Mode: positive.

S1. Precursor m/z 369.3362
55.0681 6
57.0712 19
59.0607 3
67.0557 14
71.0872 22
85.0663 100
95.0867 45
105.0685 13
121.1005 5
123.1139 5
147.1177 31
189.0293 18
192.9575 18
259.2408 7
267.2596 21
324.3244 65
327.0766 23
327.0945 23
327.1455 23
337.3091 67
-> Mass differences fit CH4O to 337.3091. Fragments with one fitting formula: 147.1177 C11H15+. Observed at 4.0 min.

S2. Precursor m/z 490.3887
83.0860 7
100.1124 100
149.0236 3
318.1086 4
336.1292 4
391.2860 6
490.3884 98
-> Likely formula C30H51NO4 ([M+H]+, ion C30H52NO4+). Confidence 0.87. Observed at 4.1 min.
Annotated peaks: 490.3884: precursor | 100.1124: C6H14N+ | 83.0860: C6H11+

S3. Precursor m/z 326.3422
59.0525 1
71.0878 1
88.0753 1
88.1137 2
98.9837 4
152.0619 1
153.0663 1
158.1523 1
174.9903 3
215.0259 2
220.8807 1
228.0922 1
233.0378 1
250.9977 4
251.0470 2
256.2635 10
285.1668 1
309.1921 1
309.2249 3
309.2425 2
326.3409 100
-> Likely formula C21H43NO ([M+H]+, ion C21H44NO+). Observed at 4.1 min.

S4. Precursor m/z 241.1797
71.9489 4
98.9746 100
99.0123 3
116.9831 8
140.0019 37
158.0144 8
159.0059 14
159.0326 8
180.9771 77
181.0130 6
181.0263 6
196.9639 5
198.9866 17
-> The ion is C14H25O3+. Another ion of the same compound would help confirm this. Much of the strong signal is not assigned to this ion. Observed at 4.2 min.

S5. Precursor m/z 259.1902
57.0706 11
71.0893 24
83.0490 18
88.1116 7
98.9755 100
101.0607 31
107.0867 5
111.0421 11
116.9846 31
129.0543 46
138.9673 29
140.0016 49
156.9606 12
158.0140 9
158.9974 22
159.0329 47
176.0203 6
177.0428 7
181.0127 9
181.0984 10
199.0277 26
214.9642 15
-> Likely formula C14H26O4 ([M+H]+, ion C14H27O4+). Much of the strong signal is not assigned to this ion. Observed at 4.2 min.

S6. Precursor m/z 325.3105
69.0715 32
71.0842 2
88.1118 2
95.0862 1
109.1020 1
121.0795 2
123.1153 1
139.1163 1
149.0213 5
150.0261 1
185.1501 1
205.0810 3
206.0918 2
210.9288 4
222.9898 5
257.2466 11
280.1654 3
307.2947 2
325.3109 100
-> Tentative composition C21H41O2+. This scan alone may not settle the call. Observed at 4.2 min.

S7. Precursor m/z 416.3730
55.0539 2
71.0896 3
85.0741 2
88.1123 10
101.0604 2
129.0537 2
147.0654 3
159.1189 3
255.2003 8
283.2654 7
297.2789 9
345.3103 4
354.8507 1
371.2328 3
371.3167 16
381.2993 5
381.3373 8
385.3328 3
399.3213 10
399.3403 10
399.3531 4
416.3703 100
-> Tentative composition C24H50NO4+. Observed at 4.2 min.

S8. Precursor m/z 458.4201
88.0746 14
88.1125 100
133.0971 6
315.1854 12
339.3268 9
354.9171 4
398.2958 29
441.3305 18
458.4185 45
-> Ranked ion formulas (unconfirmed): C27H56NO4+ (score 0.67, explains 46%). If C27H56NO4+: peaks explained: 339.3268 C22H43O2+, 88.1125 C5H14N+, 88.0746 C4H10NO+. Observed at 4.2 min.

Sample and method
Species: Homo sapiens
Preparation in this study: Serum lipid extraction.
Run details: material: serum; clinical group: benign multiple sclerosis; method: LC-QTOF positive mode
Title: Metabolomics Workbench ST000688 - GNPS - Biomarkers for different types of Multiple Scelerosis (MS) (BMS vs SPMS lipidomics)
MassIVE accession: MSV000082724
